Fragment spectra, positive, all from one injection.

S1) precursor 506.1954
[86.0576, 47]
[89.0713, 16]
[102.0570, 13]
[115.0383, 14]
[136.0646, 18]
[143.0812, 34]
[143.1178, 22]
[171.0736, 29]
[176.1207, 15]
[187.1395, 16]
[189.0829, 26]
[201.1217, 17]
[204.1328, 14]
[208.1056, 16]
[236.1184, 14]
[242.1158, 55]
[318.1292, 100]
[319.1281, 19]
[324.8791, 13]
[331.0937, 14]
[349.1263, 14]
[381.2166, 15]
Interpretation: Low-mass fragments fit 143.1178 C7H15N2O+, 143.0812 C6H11N2O2+, 115.0383 C5H7O3+, 89.0713 C3H9N2O+. No confident formula. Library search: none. RT 1.5 min.

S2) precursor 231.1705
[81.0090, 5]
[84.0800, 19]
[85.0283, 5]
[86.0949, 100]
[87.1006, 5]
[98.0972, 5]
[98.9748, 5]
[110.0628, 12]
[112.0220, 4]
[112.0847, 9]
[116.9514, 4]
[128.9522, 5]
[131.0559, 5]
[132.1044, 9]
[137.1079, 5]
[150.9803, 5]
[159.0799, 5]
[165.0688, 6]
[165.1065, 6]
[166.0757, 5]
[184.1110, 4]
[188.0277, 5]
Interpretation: C11H23N2O3+; most likely C11H22N2O3 as [M+H]+. No structure assigned. Some main peaks are unassigned, so the spectrum may be mixed. RT 1.6 min.

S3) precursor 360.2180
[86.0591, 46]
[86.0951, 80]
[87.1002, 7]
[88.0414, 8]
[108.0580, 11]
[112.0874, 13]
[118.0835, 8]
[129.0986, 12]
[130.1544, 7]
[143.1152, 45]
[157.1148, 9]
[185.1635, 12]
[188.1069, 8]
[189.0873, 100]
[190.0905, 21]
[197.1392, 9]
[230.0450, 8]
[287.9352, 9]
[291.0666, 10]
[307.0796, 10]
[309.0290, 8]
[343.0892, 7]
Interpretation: Ion formula probably C21H30NO4+. This scan alone may not settle the call. Some main peaks are unassigned, so the spectrum may be mixed. RT 1.6 min.

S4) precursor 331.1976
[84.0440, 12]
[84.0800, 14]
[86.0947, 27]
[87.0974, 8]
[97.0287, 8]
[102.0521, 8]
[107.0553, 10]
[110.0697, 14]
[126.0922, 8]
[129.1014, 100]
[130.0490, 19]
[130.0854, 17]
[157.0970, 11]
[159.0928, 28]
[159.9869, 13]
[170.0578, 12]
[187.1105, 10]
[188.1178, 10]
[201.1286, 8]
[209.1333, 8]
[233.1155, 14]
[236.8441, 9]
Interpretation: Ion formula probably C14H27N4O5+. RT 1.6 min.
Annotated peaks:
233.1155 C12H15N3O2+•
188.1178 C11H14N3+
157.0970 C7H13N2O2+
130.0854 C6H12NO2+
130.0490 C5H8NO3+
129.1014 C6H13N2O+
97.0287 C5H5O2+
84.0800 C5H10N+
84.0440 C4H6NO+
Chance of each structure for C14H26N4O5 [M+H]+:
CC(=O)NC(CCCCN)C(=O)NC(C)C(=O)NC(C)C(=O)O: 0.16
CC(NC(=O)CCCCCN)C(=O)NC(C)C(=O)NCC(=O)O: 0.03
other: 0.81

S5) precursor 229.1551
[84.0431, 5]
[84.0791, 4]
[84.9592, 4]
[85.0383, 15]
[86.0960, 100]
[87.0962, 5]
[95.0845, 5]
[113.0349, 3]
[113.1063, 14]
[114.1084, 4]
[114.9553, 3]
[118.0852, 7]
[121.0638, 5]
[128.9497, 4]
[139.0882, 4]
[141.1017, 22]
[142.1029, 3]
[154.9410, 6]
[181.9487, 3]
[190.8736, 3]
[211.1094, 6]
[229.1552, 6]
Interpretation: C11H21N2O3+; most likely C11H20N2O3 as [M+H]+. No structure assigned. This scan alone may not settle the call. RT 1.7 min.
Annotated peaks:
229.1552 C11H21N2O3+ precursor
141.1017 C7H13N2O+ (C4H8O2 lost)
121.0638 C8H9O+
118.0852 C5H12NO2+
113.1063 C6H13N2+
95.0845 C7H11+
86.0960 C5H12N+

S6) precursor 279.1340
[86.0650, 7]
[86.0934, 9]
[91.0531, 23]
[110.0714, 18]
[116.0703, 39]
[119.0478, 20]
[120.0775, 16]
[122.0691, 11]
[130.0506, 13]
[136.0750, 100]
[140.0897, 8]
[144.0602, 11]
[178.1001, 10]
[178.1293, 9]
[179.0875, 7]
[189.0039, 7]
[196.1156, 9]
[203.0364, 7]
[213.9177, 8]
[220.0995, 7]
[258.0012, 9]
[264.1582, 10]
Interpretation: C14H19N2O4+; most likely C14H18N2O4 as [M+H]+. No structure assigned. RT 1.7 min.
Annotated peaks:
136.0750 C8H10NO+
116.0703 C5H10NO2+
91.0531 C7H7+

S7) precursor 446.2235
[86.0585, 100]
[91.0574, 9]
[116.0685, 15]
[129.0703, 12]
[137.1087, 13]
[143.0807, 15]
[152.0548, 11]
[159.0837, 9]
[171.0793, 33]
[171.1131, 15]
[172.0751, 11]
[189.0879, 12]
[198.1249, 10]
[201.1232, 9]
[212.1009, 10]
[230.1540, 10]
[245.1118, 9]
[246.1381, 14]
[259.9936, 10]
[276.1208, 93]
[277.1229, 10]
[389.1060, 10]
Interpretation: C18H32N5O8+; most likely C18H31N5O8 as [M+H]+. No structure assigned. This scan alone may not settle the call. RT 1.7 min.
Annotated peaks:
276.1208 C15H18NO4+
245.1118 C10H17N2O5+
230.1540 C15H20NO+
201.1232 C9H17N2O3+
172.0751 C11H10NO+
171.1131 C8H15N2O2+
171.0793 C12H11O+
152.0548 C4H10NO5+
143.0807 C6H11N2O2+
129.0703 C10H9+

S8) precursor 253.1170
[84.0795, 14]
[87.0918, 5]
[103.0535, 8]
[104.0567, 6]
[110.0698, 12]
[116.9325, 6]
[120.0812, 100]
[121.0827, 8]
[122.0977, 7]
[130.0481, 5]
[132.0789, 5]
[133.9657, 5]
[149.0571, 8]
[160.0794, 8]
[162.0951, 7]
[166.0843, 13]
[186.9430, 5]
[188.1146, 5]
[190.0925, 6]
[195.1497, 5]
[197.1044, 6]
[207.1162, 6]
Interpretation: C12H17N2O4+; most likely C12H16N2O4 as [M+H]+. No structure assigned. This scan alone may not settle the call. RT 1.7 min.
Annotated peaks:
120.0812 C8H10N+
103.0535 C8H7+
87.0918 C4H11N2+

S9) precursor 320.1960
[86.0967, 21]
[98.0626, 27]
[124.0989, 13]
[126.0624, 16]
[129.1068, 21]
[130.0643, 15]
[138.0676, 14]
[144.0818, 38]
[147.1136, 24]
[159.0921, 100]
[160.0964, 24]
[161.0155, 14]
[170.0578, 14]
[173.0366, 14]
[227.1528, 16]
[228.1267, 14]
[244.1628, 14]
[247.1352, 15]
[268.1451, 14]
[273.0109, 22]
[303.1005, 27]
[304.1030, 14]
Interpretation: Low-mass fragments fit 130.0643 C9H8N+, 86.0967 C5H12N+. Often a marker: 86.0967 (leucine or isoleucine immonium); isomers are possible. No confident formula. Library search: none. RT 1.7 min.

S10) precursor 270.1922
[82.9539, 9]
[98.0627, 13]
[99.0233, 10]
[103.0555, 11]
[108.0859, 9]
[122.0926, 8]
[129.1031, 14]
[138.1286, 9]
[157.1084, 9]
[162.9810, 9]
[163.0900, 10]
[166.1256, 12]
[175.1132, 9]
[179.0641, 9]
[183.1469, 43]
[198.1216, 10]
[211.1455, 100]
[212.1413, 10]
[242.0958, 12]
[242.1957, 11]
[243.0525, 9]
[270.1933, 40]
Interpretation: Ion formula probably C12H24N5O2+. RT 1.7 min.

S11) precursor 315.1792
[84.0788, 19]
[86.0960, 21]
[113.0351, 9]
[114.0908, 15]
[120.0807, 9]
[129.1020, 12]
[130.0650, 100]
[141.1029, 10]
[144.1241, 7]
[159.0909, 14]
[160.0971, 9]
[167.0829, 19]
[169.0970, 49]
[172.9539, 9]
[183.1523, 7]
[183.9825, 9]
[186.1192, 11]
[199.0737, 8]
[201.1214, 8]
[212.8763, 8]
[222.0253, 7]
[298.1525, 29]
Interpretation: Neutral losses: NH3 to 298.1525. Low-mass fragments fit 159.0909 C10H11N2+, 141.1029 C7H13N2O+, 130.0650 C9H8N+, 120.0807 C8H10N+, 86.0960 C5H12N+. Often a marker: 130.0650 (indole methylene), 86.0960 (leucine or isoleucine immonium); isomers are possible. Candidate ion formulas, none certain: C15H24N4NaO2+ 0.15. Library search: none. RT 1.8 min.

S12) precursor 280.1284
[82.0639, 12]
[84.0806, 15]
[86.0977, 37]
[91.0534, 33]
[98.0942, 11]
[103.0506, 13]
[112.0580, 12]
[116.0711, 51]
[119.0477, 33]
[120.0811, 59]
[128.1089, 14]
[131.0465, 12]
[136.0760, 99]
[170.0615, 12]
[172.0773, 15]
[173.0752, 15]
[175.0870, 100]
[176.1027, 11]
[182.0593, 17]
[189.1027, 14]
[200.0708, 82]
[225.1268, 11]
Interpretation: [M+H]+ of C13H17N3O4; a weak lead is asparaginyl-phenylalanine, NC(=O)CC(N)C(=O)NC(Cc1ccccc1)C(=O)O or something close to it. This scan alone may not settle the call. RT 1.8 min.
Annotated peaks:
200.0708 C12H10NO2+ (CH8N2O2 lost)
189.1027 C11H13N2O+ (C2H5NO3 lost)
182.0593 C12H8NO+ (CH10N2O3 lost)
176.1027 C6H14N3O3+
175.0870 C10H11N2O+
136.0760 C8H10NO+
120.0811 C8H10N+
119.0477 C6H5N3+•
116.0711 C5H10NO2+
103.0506 C3H7N2O2+
91.0534 C7H7+
84.0806 C5H10N+
82.0639 C5H8N+
Chance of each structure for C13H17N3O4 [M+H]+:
asparaginyl-phenylalanine, NC(=O)CC(N)C(=O)NC(Cc1ccccc1)C(=O)O: 0.32
NC(=O)C(Cc1ccccc1)NC(=O)C(N)CC(=O)O: 0.09
other: 0.59

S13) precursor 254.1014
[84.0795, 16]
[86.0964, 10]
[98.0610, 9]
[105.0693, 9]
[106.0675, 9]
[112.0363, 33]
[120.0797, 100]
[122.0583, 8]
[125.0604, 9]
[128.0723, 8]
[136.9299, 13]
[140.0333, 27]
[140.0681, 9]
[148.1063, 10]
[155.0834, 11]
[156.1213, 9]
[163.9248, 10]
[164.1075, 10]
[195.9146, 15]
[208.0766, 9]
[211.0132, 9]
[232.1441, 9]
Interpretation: C12H16NO5+; most likely C12H15NO5 as [M+H]+. No structure assigned. This scan alone may not settle the call. RT 1.8 min.
Annotated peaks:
164.1075 C10H14NO+ (C2H2O4 lost)
140.0333 C6H6NO3+
120.0797 C8H10N+
105.0693 C8H9+
86.0964 C5H12N+

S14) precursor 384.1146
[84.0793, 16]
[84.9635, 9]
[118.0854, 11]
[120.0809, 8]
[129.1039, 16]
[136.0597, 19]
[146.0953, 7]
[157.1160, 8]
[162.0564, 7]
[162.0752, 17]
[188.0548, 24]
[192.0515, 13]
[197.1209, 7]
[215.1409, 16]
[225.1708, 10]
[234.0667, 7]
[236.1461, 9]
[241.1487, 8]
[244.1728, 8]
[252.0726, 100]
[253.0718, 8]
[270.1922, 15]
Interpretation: Tentatively S-N6-succinyladenosine, O=C(O)CC(Nc1ncnc2c1ncn2C1OC(CO)C(O)C1O)C(=O)O (C14H17N5O8, [M+H]+). Likely class: Purine nucleosides. RT 1.9 min.
Annotated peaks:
253.0718 C13H9N4O2+
252.0726 C9H10N5O4+
192.0515 C7H6N5O2+
188.0548 C7H10NO5+
162.0752 C6H12NO4+
146.0953 C10H12N+
136.0597 C4H10NO4+
120.0809 C8H10N+
118.0854 C5H12NO2+
Chance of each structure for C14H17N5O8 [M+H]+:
S-N6-succinyladenosine, O=C(O)CC(Nc1ncnc2c1ncn2C1OC(CO)C(O)C1O)C(=O)O: 0.53
other: 0.47

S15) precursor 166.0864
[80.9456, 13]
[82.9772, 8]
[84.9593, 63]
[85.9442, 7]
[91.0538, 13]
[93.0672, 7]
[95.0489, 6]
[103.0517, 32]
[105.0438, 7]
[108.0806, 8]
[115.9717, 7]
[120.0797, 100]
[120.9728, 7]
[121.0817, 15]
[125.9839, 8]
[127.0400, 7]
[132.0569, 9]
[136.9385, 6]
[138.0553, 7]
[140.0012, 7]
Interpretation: C9H12NO2+; most likely C9H11NO2 as [M+H]+. No structure assigned. Some main peaks are unassigned, so the spectrum may be mixed. RT 1.9 min.

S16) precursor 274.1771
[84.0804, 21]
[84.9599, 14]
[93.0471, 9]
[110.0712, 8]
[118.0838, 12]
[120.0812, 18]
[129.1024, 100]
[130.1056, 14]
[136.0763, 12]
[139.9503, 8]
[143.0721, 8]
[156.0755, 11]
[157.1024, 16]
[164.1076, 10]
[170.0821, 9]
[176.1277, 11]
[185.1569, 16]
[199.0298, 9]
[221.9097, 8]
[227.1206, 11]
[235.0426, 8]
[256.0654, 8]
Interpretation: C12H24N3O4+; most likely C12H23N3O4 as [M+H]+. No structure assigned. This scan alone may not settle the call. RT 1.9 min.
Annotated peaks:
176.1277 C8H18NO3+ (C4H6N2O lost)
164.1076 C10H14NO+
156.0755 C6H10N3O2+
136.0763 C8H10NO+
129.1024 C6H13N2O+
120.0812 C8H10N+
110.0712 C5H8N3+
84.0804 C5H10N+
Chance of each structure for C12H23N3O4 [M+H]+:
Gly-Val-Val, CC(C)C(NC(=O)C(NC(=O)CN)C(C)C)C(=O)O: 0.15
other: 0.85

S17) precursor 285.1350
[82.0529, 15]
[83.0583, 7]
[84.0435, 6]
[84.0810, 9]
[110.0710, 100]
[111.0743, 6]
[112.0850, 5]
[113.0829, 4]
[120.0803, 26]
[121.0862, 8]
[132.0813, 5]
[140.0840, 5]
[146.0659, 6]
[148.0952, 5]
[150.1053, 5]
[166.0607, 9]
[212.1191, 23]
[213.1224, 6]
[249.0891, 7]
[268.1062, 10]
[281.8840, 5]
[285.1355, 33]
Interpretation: C15H17N4O2+; most likely C15H16N4O2 as [M+H]+. No structure assigned. This scan alone may not settle the call. RT 2.0 min.
Annotated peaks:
285.1355 C15H17N4O2+ precursor
268.1062 C15H14N3O2+ (NH3 lost)
166.0607 C7H8N3O2+
132.0813 C9H10N+
120.0803 C8H10N+
110.0710 C5H8N3+
84.0810 C5H10N+
84.0435 C4H6NO+
Chance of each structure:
CYCLO(-HIS-PHE), O=C1NC(Cc2cnc[nH]2)C(=O)NC1Cc1ccccc1 as [M+H]+: 0.15
Histidinyl-Phenylalanine, NC(Cc1cnc[nH]1)C(=O)NC(Cc1ccccc1)C(=O)O as [M+H-H2O]+: 0.03
other: 0.82

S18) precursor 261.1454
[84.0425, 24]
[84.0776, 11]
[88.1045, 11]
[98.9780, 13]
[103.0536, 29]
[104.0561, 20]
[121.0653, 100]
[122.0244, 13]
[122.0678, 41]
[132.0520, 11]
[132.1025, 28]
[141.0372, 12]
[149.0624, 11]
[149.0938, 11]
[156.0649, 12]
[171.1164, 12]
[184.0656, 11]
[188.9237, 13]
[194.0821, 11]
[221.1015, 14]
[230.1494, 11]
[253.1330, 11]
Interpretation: Ion formula probably C11H21N2O5+. This scan alone may not settle the call. RT 2.0 min.
Annotated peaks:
156.0649 C7H10NO3+
132.1025 C6H14NO2+
122.0244 C6H4NO2+
121.0653 C8H9O+
103.0536 C8H7+
Chance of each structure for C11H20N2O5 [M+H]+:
gamma-Glutamylleucine, CC(C)CC(NC(=O)CCC(N)C(=O)O)C(=O)O: 0.21
gamma-Glu-Ile, CCC(C)C(NC(=O)CCC(N)C(=O)O)C(=O)O: 0.15
other: 0.64

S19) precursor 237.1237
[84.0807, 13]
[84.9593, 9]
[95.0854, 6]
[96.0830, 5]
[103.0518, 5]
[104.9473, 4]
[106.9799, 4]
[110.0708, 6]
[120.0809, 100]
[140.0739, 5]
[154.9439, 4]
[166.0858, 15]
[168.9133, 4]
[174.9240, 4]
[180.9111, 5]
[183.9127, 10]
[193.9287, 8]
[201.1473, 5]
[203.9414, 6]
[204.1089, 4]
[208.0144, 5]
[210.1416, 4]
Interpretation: C12H17N2O3+; most likely C12H16N2O3 as [M+H]+. No structure assigned. Likely class: Carboxylic acids and derivatives. RT 2.0 min.
Annotated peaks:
166.0858 C9H12NO2+ (C3H5NO lost)
120.0809 C8H10N+
95.0854 C7H11+
84.0807 C5H10N+
Chance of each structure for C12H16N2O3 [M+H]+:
Ala-phe, CC(N)C(=O)NC(Cc1ccccc1)C(=O)O: 0.23
beta-Ala-Phe, NCCC(=O)NC(Cc1ccccc1)C(=O)O: 0.21
other: 0.56

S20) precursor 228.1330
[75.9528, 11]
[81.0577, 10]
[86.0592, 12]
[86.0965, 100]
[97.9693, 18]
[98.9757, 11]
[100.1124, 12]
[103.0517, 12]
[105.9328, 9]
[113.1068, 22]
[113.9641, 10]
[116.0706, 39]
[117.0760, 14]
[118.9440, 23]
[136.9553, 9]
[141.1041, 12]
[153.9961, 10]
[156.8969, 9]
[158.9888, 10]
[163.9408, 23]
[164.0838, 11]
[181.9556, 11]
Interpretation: Low-mass fragments fit 116.0706 C5H10NO2+, 113.1068 C6H13N2+, 100.1124 C6H14N+, 86.0965 C5H12N+, 86.0592 C4H8NO+. Often a marker: 86.0965 (leucine or isoleucine immonium); isomers are possible. Candidate ion formulas, none certain: C10H18N3O3+ 0.29. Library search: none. RT 2.0 min.

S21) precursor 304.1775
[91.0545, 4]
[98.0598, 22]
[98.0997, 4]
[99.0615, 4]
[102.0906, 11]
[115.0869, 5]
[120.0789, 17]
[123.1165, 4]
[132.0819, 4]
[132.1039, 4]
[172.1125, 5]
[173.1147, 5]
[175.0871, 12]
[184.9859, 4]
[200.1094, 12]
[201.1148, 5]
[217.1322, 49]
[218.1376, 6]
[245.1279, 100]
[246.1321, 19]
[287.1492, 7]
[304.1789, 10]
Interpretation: Likely N=C(N)NCCCC1NC(=O)C(Cc2ccccc2)NC1=O or a close isomer (C15H21N5O2, [M+H]+). Likely class: Carboxylic acids and derivatives. RT 2.0 min.
Annotated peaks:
304.1789 C15H22N5O2+ precursor
287.1492 C15H19N4O2+ (NH3 lost)
245.1279 C14H17N2O2+ (CH5N3 lost)
217.1322 C13H17N2O+ (C2H5N3O lost)
175.0871 C10H11N2O+
172.1125 C12H14N+
123.1165 C9H15+
115.0869 C5H11N2O+
102.0906 C5H12NO+
98.0598 C5H8NO+
Chance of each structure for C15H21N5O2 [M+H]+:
N=C(N)NCCCC1NC(=O)C(Cc2ccccc2)NC1=O: 0.72
other: 0.28

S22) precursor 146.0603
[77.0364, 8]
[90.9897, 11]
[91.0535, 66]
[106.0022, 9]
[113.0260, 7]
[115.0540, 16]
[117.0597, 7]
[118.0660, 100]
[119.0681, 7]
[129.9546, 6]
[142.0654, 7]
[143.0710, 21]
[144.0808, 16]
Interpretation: The ion is C9H8NO+. This scan alone may not settle the call. RT 2.0 min.

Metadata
Instrument: maXis
Preparation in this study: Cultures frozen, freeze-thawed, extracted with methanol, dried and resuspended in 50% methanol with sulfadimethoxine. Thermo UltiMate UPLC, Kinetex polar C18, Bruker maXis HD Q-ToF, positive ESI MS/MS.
Run details: method: polar C18 reverse phase, positive ESI, maXis Q-ToF; time: 72 h anaerobic incubation; run type: medium control; extract: methanol
Dataset: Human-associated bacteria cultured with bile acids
